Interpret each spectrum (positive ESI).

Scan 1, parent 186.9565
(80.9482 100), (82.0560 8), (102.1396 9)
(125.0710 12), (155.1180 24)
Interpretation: No confident formula. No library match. RT 17 s.

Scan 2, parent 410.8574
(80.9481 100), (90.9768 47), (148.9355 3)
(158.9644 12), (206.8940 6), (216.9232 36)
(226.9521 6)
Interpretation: Reads as inorganic or metal-containing ion. RT 20 s.

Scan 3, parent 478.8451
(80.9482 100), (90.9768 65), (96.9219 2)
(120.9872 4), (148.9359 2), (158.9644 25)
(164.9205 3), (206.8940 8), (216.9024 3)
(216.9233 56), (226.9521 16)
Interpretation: Reads as inorganic or metal-containing ion. RT 20 s.

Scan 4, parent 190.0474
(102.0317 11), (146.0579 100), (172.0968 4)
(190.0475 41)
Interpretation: Ion formula probably C8H9NNaO3+. This ion alone may not settle the call. RT 20 s.
Peaks: 102.0317 C5H5NNa+ | 146.0579 C7H9NNaO+ | 190.0475 C8H9NNaO3+ (precursor)

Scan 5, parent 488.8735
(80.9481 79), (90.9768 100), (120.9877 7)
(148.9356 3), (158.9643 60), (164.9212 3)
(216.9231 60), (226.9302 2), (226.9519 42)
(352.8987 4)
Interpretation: Reads as inorganic or metal-containing ion. RT 20 s.

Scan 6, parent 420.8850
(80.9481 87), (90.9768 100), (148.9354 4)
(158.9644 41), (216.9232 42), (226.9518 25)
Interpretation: Reads as inorganic or metal-containing ion. RT 21 s.

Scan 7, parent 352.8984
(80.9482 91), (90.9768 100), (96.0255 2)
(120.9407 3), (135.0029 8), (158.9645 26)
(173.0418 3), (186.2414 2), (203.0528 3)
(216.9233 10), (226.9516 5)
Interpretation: Reads as inorganic or metal-containing ion. RT 21 s.

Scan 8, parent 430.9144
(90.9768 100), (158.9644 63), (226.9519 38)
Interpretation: Probably not a sample metabolite as such: salt cluster ion, C6H6O12Na7+. RT 21 s.

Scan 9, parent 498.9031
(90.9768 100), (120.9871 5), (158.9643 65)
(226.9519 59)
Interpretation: Probably not a sample metabolite as such: salt cluster ion, C7H3O10F6Na6+. RT 22 s.

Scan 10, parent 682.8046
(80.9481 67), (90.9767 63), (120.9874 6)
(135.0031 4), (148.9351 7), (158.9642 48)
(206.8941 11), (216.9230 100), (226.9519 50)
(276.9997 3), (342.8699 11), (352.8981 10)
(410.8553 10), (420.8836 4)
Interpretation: Reads as inorganic or metal-containing ion. RT 22 s.

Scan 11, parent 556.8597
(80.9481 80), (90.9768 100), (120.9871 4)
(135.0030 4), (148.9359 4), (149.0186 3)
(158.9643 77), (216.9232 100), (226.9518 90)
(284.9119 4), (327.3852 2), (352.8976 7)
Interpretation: Reads as inorganic or metal-containing ion. RT 22 s.

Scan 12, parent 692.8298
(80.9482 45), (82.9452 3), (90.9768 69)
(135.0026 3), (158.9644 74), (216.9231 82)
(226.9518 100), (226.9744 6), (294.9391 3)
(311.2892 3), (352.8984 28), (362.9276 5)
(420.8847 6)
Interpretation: Reads as inorganic or metal-containing ion. RT 22 s.

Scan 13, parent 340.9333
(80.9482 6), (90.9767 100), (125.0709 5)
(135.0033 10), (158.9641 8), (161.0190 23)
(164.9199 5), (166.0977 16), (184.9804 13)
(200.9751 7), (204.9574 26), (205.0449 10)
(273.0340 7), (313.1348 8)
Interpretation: Reads as inorganic or metal-containing ion. RT 24 s.

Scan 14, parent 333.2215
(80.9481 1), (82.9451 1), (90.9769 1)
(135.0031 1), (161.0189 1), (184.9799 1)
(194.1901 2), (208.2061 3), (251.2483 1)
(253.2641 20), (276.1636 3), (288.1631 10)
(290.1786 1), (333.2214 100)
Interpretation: Mass differences fit C2H7N to 288.1631, SO3 to 253.2641. Formula candidates: C16H33N2O3S+ (69% of fragment height). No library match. RT 25 s.

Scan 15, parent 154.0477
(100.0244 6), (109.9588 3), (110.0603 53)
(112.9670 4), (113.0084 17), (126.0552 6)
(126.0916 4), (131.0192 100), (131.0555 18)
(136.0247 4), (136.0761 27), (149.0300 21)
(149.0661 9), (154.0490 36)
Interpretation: No confident formula. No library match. RT 26 s.

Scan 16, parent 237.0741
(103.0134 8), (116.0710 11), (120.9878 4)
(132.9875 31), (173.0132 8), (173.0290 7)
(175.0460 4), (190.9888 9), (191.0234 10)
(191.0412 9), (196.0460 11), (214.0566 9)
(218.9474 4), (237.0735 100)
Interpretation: Ion formula probably C10H14NaO5+. This ion alone may not settle the call. RT 27 s.

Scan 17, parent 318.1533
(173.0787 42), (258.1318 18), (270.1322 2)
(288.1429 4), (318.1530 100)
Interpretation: Mass differences fit CH2O to 288.1429, C2H4O2 to 258.1318. Formula candidates: C12H25NNaO7+ (100% of fragment height). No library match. RT 29 s.

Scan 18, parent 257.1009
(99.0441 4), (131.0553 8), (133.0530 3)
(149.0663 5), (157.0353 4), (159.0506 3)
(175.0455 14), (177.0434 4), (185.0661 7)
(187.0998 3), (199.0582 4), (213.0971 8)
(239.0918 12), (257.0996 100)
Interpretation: Small ions: 99.0441 C5H7O2+. No confident formula. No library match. RT 29 s.

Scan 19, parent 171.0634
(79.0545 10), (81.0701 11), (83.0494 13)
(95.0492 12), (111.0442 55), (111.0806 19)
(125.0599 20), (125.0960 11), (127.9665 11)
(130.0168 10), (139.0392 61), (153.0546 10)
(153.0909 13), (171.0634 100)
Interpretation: Ion formula probably C6H12NaO4+. The call may need more than this one scan. RT 34 s.

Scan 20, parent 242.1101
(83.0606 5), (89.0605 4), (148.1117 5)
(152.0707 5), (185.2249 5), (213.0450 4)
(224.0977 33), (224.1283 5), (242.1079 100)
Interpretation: Small ions: 89.0605 C4H9O2+, 83.0606 C4H7N2+. No confident formula. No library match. RT 48 s.

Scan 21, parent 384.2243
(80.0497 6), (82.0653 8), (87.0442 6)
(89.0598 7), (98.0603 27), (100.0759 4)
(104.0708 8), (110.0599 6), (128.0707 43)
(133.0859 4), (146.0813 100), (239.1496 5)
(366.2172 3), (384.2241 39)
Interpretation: Formula candidates: C16H34NO9+ (85% of fragment height). Assuming C16H34NO9+: assigned ions: 239.1496 C10H23O6+, 146.0813 C6H12NO3+, 128.0707 C6H10NO2+, 110.0599 C6H8NO+, 104.0708 C4H10NO2+, 98.0603 C5H8NO+, 89.0598 C4H9O2+, 87.0442 C4H7O2+, 82.0653 C5H8N+, 80.0497 C5H6N+. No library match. RT 63 s.

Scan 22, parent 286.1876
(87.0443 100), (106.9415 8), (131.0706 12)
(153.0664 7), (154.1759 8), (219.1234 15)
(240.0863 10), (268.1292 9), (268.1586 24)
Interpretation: Small ions: 153.0664 C7H9N2O2+. Formula candidates: C12H24N5O3+ (44% of fragment height). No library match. RT 64 s.

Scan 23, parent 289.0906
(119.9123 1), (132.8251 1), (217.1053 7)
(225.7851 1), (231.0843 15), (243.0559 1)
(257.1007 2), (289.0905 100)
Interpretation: Formula candidates: C16H17O3S+ (67% of fragment height). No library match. RT 66 s.

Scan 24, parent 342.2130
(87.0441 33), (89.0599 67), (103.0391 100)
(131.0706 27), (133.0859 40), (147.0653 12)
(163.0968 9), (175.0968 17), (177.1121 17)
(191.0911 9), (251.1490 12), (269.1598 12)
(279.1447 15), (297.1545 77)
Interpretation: Tentatively CCOC(=O)COCCOCCOCCOCCOCCO or a related isomer (C14H28O8, [M+NH4]+). RT 75 s.
Candidates for C14H28O8 [M+NH4]+, with the chance of each: CCOC(=O)COCCOCCOCCOCCOCCO (42%) | none of these (58%)
Peaks: 87.0441 C4H7O2+ | 89.0599 C4H9O2+ | 103.0391 C4H7O3+ | 131.0706 C6H11O3+ | 147.0653 C6H11O4+ | 163.0968 C7H15O4+ | 175.0968 C8H15O4+ | 177.1121 C8H17O4+ | 251.1490 C11H23O6+ | 269.1598 C11H25O7+ | 279.1447 C12H23O7+ | 297.1545 C12H25O8+

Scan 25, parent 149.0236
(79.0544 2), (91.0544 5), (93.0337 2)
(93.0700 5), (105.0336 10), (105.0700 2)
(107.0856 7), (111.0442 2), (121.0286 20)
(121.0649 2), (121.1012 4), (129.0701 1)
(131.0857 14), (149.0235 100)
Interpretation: Composition C8H5O3+; not identified further. RT 82 s.

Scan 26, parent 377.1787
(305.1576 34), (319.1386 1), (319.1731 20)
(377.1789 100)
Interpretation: Ion formula probably C15H30NaO9+. RT 151 s.
Candidates for C15H30O9 [M+Na]+, with the chance of each: O=C(O)CCOCCOCCOCCOCCOCCOCCO (43%) | none of these (57%)
Peaks: 305.1576 C12H26NaO7+ | 319.1731 C13H28NaO7+ | 377.1789 C15H30NaO9+ (precursor)

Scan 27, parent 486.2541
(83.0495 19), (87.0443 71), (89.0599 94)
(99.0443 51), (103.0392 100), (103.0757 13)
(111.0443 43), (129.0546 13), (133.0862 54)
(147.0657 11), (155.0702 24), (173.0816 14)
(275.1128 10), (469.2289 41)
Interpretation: C20H40NO12+; most likely C20H36O12 as [M+NH4]+. No structure assigned. RT 154 s.
Peaks: 83.0495 C5H7O+ | 87.0443 C4H7O2+ | 89.0599 C4H9O2+ | 99.0443 C5H7O2+ | 103.0392 C4H7O3+ | 103.0757 C5H11O2+ | 111.0443 C6H7O2+ | 129.0546 C6H9O3+ | 147.0657 C6H11O4+ | 155.0702 C8H11O3+ | 173.0816 C8H13O4+ | 469.2289 C20H37O12+

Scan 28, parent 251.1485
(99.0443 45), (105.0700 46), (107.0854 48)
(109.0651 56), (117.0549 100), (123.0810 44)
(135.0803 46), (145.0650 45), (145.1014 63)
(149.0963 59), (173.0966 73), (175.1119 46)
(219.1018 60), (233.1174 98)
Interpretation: Ion formula probably C11H23O6+. The call may need more than this one scan. RT 157 s.
Peaks: 99.0443 C5H7O2+ | 105.0700 C8H9+ | 107.0854 C8H11+ | 109.0651 C7H9O+ | 117.0549 C5H9O3+ | 123.0810 C8H11O+ | 135.0803 C9H11O+ | 149.0963 C10H13O+

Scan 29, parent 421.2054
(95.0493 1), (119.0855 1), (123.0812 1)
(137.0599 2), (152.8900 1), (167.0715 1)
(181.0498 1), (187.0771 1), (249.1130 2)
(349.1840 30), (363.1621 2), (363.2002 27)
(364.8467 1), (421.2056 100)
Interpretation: C17H34NaO10+; most likely C17H34O10 as [M+Na]+. No structure assigned. This ion alone may not settle the call. RT 160 s.
Peaks: 137.0599 C8H9O2+ | 249.1130 C14H17O4+ | 349.1840 C14H30NaO8+ | 363.1621 C14H28NaO9+ | 363.2002 C15H32NaO8+ | 421.2056 C17H34NaO10+ (precursor)

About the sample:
Study organism: Homo sapiens
Acquired on: Q Exactive
Study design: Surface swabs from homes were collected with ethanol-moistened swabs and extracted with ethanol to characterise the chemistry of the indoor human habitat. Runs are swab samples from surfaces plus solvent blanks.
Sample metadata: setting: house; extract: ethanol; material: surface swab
Study: Homechem LCMS data
